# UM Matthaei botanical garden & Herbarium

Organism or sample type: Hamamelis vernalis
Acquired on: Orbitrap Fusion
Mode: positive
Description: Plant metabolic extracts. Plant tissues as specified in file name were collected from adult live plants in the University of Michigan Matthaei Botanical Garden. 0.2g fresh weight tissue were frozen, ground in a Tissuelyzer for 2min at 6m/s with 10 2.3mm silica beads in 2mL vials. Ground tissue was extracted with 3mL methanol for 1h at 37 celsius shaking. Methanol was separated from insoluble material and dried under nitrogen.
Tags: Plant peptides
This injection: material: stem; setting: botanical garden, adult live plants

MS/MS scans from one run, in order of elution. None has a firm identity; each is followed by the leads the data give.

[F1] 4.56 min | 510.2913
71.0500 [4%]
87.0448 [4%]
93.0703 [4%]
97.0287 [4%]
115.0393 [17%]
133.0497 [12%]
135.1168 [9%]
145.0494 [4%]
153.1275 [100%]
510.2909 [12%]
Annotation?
Best ion formula, uncertain: C23H44NO11+. Confidence 0.61.
Fragment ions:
- 115.0393 C5H7O3+
- 133.0497 C5H9O4+
- 135.1168 C10H15+
- 145.0494 C6H9O4+
- 153.1275 C10H17O+
- 510.2909 C23H44NO11+ (precursor)

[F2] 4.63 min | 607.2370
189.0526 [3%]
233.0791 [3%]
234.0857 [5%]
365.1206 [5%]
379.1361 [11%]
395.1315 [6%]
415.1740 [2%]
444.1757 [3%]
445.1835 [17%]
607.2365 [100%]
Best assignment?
Tentatively COc1cc(CCCO)cc(OC)c1OC(CO)Cc1cc(OC)c(OC2OC(CO)C(O)C(O)C2O)c(OC)c1 or a related isomer (C28H40O13, [M+Na]+). Confidence 0.52.
Possible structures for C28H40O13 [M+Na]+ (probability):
- COc1cc(CCCO)cc(OC)c1OC(CO)Cc1cc(OC)c(OC2OC(CO)C(O)C(O)C2O)c(OC)c1 0.52
- something else 0.48
Fragment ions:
- 189.0526 C9H10NaO3+
- 233.0791 C11H14NaO4+
- 234.0857 C11H15NaO4+•
- 365.1206 C16H22NaO8+
- 379.1361 C17H24NaO8+
- 395.1315 C17H24NaO9+
- 444.1757 C22H29NaO8+•
- 445.1835 C22H30NaO8+
- 607.2365 C28H40NaO13+ (precursor)

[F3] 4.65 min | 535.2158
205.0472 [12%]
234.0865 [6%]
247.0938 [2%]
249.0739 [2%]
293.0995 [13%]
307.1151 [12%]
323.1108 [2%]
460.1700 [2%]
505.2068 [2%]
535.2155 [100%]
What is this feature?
Likely COc1cc(C(O)C(CO)Oc2c(OC)cc(CCCO)cc2OC)cc(OC)c1OC(CO)CO (C25H36O11, [M+Na]+). Confidence 0.71.
Possible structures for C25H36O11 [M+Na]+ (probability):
- COc1cc(C(O)C(CO)Oc2c(OC)cc(CCCO)cc2OC)cc(OC)c1OC(CO)CO 0.71
- something else 0.29
Fragment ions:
- 205.0472 C9H10NaO4+
- 234.0865 C11H15NaO4+•
- 247.0938 C12H16NaO4+
- 249.0739 C11H14NaO5+
- 293.0995 C13H18NaO6+
- 307.1151 C14H20NaO6+
- 323.1108 C14H20NaO7+
- 460.1700 C22H29NaO9+•
- 505.2068 C24H34NaO10+ loss of CH2O
- 535.2155 C25H36NaO11+ (precursor)

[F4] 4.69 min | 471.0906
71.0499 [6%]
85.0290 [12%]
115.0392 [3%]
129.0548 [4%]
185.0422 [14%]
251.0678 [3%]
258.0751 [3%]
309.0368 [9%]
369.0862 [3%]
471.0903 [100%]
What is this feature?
Likely Kaempferol-3-O-glucoside, O=c1c(OC2OC(CO)C(O)C(O)C2O)c(-c2ccc(O)cc2)oc2cc(O)cc(O)c12 or a close isomer (C21H20O11, [M+Na]+). Confidence 0.77.
Possible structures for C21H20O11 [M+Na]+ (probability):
- Kaempferol-3-O-glucoside, O=c1c(OC2OC(CO)C(O)C(O)C2O)c(-c2ccc(O)cc2)oc2cc(O)cc(O)c12 0.77
- something else 0.23
Fragment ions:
- 71.0499 C4H7O+
- 85.0290 C4H5O2+
- 115.0392 C5H7O3+
- 129.0548 C6H9O3+
- 185.0422 C6H10NaO5+
- 251.0678 C14H12NaO3+
- 309.0368 C15H10NaO6+
- 471.0903 C21H20NaO11+ (precursor)

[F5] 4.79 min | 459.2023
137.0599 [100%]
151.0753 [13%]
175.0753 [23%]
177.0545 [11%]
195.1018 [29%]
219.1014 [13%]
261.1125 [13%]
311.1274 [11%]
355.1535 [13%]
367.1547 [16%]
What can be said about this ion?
Best ion formula, uncertain: C25H31O8+. Confidence 0.86.
Fragment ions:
- 137.0599 C8H9O2+
- 151.0753 C9H11O2+
- 175.0753 C11H11O2+
- 177.0545 C10H9O3+
- 195.1018 C11H15O3+
- 219.1014 C13H15O3+
- 261.1125 C15H17O4+
- 311.1274 C19H19O4+
- 355.1535 C21H23O5+
- 367.1547 C22H23O5+ loss of C3H8O3

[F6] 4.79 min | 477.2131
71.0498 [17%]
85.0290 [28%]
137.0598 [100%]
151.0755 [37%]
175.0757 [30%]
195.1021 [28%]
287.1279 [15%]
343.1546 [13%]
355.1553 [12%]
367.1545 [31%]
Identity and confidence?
Likely formula C25H32O9 ([M+H]+, ion C25H33O9+). Confidence 0.85.
Fragment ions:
- 71.0498 C4H7O+
- 85.0290 C4H5O2+
- 137.0598 C8H9O2+
- 151.0755 C9H11O2+
- 175.0757 C11H11O2+
- 195.1021 C11H15O3+
- 287.1279 C17H19O4+
- 343.1546 C20H23O5+
- 355.1553 C21H23O5+
- 367.1545 C22H23O5+

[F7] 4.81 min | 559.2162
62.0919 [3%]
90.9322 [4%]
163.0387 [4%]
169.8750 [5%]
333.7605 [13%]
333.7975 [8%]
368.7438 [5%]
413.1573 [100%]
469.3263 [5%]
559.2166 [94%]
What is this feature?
Best ion formula, uncertain: C27H36NaO11+. This ion alone may not settle the call. Confidence 0.53.
Fragment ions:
- 163.0387 C9H7O3+
- 413.1573 C21H26NaO7+
- 559.2166 C27H36NaO11+ (precursor)

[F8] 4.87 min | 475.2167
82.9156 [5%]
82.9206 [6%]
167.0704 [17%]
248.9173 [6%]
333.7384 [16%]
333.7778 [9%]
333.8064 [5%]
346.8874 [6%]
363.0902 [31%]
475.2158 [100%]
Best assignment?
Ion formula C22H35O11+; adduct and structure open. This scan alone may not settle the call.

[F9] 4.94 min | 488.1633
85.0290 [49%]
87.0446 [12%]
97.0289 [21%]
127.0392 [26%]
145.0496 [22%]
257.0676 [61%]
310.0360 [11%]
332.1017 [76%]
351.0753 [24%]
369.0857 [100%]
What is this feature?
Fragments with one fitting formula: 127.0392 C6H7O3+, 97.0289 C5H5O2+, 87.0446 C4H7O2+, 85.0290 C4H5O2+. Tentative formulas, best first: C21H27N3NaO9+ (94% of fragment height).

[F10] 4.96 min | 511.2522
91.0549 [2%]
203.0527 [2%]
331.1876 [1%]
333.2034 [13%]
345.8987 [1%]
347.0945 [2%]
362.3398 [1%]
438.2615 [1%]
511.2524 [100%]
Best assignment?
Best ion formula, uncertain: C24H40NaO10+. Confidence 0.68.
Possible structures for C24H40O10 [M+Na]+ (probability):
- O=C(CCOCCOCCOCCOCCOCCOCCOCCO)OCc1ccccc1 0.13
- something else 0.87
Fragment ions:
- 91.0549 C7H7+
- 203.0527 C6H12NaO6+
- 331.1876 C18H28NaO4+
- 333.2034 C18H30NaO4+
- 347.0945 C12H20NaO10+
- 511.2524 C24H40NaO10+ (precursor)

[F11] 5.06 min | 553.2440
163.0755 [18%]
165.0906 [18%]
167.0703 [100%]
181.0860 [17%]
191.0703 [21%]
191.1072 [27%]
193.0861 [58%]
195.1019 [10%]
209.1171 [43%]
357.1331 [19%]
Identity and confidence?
Best ion formula, uncertain: C31H37O9+. Confidence 0.66.
Fragment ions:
- 163.0755 C10H11O2+
- 165.0906 C10H13O2+
- 167.0703 C9H11O3+
- 181.0860 C10H13O3+
- 191.0703 C11H11O3+
- 191.1072 C12H15O2+
- 193.0861 C11H13O3+
- 195.1019 C11H15O3+
- 209.1171 C12H17O3+
- 357.1331 C20H21O6+

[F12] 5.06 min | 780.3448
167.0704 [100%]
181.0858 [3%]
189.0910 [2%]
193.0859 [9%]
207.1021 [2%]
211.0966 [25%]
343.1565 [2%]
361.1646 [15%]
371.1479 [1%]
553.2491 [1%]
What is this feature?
Likely formula C38H50O16 ([M+NH4]+, ion C38H54NO16+). Confidence 0.83.
Fragment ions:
- 167.0704 C9H11O3+
- 193.0859 C11H13O3+
- 211.0966 C11H15O4+
- 361.1646 C20H25O6+

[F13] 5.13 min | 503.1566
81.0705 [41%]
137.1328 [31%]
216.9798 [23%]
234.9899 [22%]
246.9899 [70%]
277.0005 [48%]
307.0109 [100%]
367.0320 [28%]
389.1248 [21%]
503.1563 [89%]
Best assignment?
Fragments with one fitting formula: 137.1328 C10H17+, 81.0705 C6H9+.

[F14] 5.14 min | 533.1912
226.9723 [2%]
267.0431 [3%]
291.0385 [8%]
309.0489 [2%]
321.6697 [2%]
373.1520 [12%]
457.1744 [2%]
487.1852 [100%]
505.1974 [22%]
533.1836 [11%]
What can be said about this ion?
Precursor loses CO to 505.1974, CH2O2 to 487.1852. Tentative formulas, best first: C29H29N2O8+ (81% of fragment height); C21H33N4O10S+ (86% of fragment height). The first would be C29H28N2O8 as [M+H]+. If C29H29N2O8+: fragments: 505.1974 C28H29N2O7+, 487.1852 C28H27N2O6+.

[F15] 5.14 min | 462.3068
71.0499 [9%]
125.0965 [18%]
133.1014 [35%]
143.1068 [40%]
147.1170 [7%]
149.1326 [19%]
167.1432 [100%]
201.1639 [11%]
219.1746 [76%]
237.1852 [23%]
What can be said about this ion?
Likely formula C23H40O8 ([M+NH4]+, ion C23H44NO8+). Confidence 0.81.
Fragment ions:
- 71.0499 C4H7O+
- 125.0965 C8H13O+
- 133.1014 C10H13+
- 143.1068 C8H15O2+
- 147.1170 C11H15+
- 149.1326 C11H17+
- 167.1432 C11H19O+
- 201.1639 C15H21+
- 219.1746 C15H23O+
- 237.1852 C15H25O2+
